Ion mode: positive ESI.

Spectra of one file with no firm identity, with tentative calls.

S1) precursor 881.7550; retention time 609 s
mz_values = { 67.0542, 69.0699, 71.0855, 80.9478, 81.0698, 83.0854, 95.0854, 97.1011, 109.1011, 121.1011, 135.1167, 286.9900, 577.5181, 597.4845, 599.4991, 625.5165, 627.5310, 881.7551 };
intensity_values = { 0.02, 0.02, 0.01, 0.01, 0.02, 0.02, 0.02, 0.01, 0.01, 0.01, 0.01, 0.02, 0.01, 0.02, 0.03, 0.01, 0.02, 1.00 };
annotation = ["C5H7+", "C5H9+", "C5H11+", "", "C6H9+", "C6H11+", "C7H11+", "C7H13+", "C8H13+", "C9H13+", "C10H15+", "", "", "C37H66NaO4+", "C37H68NaO4+", "C39H70NaO4+", "C39H72NaO4+", "precursor"]
Result: Ion C55H102NaO6+, likely [M+Na]+ of C55H102O6; structure open. Class: Glycerolipids. (p = 0.89)

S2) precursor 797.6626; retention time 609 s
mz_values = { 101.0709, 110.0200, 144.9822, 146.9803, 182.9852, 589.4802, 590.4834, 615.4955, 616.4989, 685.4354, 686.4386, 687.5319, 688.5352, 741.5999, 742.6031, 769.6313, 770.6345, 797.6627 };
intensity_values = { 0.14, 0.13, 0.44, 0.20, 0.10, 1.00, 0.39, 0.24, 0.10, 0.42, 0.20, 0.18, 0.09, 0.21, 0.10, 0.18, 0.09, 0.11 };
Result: The ion is C49H90NaO6+. A better scan would help confirm this.

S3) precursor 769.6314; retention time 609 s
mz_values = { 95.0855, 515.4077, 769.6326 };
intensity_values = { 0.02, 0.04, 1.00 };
annotation = ["C7H11+", "C31H56NaO4+", "precursor"]
Result: Ion C47H86NaO6+, likely [M+Na]+ of C47H86O6; structure open. Class: Glycerolipids. A better scan would help confirm this. (p = 0.91)

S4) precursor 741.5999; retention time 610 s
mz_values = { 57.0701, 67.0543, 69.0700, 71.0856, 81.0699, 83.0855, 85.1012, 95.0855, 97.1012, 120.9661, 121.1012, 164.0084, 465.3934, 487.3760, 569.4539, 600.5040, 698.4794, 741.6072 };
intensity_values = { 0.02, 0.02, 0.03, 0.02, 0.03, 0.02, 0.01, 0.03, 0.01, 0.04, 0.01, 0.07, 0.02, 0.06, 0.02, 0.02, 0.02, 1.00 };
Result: Low-mass fragments fit 121.1012 C9H13+, 97.1012 C7H13+, 95.0855 C7H11+, 85.1012 C6H13+, 83.0855 C6H11+, 81.0699 C6H9+, 71.0856 C5H11+, 69.0700 C5H9+, 67.0543 C5H7+, 57.0701 C4H9+.

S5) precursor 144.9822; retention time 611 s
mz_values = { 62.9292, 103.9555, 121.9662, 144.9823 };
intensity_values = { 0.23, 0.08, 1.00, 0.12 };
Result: Likely inorganic or metal-containing ion. (p = 0.80)

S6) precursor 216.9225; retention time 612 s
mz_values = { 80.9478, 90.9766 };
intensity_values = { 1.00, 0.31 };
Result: Reads as salt cluster ion (C2H2O4ClNa4+). (p = 0.97)

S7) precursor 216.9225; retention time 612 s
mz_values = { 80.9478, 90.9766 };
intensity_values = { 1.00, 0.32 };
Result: Reads as salt cluster ion (C2H2O4ClNa4+). (p = 0.97)

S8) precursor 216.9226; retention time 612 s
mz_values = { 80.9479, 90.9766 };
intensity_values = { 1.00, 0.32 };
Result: Reads as salt cluster ion (C2H2O4ClNa4+). (p = 0.97)

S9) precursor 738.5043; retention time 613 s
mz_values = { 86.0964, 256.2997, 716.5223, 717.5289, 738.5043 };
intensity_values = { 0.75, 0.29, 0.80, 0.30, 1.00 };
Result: The ion is C39H74NNaO8P+. A better scan would help confirm this.

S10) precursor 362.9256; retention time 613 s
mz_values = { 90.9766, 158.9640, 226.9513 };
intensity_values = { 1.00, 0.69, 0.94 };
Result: Likely inorganic or metal-containing ion. (p = 0.80)

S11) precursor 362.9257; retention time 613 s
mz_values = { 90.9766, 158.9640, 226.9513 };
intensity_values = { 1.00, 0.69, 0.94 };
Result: Likely inorganic or metal-containing ion. (p = 0.80)

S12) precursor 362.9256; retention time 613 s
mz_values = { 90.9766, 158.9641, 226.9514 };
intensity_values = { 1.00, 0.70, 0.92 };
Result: Likely inorganic or metal-containing ion. (p = 0.80)

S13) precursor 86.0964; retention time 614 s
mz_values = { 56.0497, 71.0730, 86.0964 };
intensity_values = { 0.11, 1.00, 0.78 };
annotation = ["C3H6N+ (loss of C2H6)", "", "precursor"]
Result: The ion is C5H12N+. (p = 1.00)

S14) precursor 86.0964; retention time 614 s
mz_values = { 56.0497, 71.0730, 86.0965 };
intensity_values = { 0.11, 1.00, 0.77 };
annotation = ["C3H6N+ (loss of C2H6)", "", "precursor"]
Result: The ion is C5H12N+. A better scan would help confirm this. (p = 0.98)

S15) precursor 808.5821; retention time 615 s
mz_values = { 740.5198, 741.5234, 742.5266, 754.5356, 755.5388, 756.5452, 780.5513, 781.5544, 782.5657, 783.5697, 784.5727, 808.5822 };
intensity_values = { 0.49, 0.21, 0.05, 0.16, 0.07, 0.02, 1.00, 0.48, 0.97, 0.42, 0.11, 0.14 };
annotation = ["C39H76NNaO8P+ (loss of C5H8)", "", "", "C40H78NNaO8P+ (loss of C4H6)", "", "", "C42H80NNaO8P+ (loss of C2H4)", "", "C42H82NNaO8P+ (loss of C2H2)", "", "", "precursor"]
Result: Tentative composition C44H84NNaO8P+. Class: Glycerophospholipids. A better scan would help confirm this. (p = 0.75)

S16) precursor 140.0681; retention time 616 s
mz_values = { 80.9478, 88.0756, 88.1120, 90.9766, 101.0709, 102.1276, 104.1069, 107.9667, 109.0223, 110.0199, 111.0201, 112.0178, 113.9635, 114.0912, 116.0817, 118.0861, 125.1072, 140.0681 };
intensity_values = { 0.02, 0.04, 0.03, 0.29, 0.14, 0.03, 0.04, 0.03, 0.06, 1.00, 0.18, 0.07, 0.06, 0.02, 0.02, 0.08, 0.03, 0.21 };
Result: Unknown.

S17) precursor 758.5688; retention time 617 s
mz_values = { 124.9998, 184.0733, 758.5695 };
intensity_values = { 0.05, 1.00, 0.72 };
annotation = ["C2H6O4P+", "C5H15NO4P+", "precursor"]
Result: Lipid PC 34:2 (C42H80NO8P, [M+H]+); chains and positions are not fixed. (p = 0.95)

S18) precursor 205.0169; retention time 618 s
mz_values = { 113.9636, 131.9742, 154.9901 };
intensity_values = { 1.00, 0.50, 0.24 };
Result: Likely inorganic or metal-containing ion. (p = 0.80)

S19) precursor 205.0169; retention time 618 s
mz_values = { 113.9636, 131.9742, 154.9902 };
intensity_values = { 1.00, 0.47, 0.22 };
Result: Likely inorganic or metal-containing ion. (p = 0.80)

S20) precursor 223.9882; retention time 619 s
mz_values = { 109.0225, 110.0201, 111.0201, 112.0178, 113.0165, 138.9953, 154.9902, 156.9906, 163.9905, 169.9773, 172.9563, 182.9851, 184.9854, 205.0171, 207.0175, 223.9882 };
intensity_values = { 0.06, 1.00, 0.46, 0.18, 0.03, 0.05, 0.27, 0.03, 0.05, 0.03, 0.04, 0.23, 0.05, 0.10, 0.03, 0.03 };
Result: Likely inorganic or metal-containing ion. A better scan would help confirm this. (p = 0.78)

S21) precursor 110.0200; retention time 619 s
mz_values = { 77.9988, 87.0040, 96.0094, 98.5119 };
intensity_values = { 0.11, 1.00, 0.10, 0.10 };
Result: Reads as magnesium adduct ion (MgC2H4N3O+). A better scan would help confirm this. (p = 0.90)

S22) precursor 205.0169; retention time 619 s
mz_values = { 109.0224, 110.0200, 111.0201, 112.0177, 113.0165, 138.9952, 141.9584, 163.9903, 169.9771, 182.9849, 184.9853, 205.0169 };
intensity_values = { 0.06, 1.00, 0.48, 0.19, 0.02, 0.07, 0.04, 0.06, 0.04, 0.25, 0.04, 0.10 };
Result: Likely inorganic or metal-containing ion. A better scan would help confirm this. (p = 0.78)

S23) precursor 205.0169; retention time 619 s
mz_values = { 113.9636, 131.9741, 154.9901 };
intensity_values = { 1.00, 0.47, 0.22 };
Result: Likely inorganic or metal-containing ion. (p = 0.80)

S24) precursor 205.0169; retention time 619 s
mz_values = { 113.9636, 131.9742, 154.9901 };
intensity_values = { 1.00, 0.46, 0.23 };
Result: Likely inorganic or metal-containing ion. (p = 0.80)

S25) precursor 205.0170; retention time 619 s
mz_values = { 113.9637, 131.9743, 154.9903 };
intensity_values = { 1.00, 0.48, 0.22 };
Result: Likely inorganic or metal-containing ion. (p = 0.80)
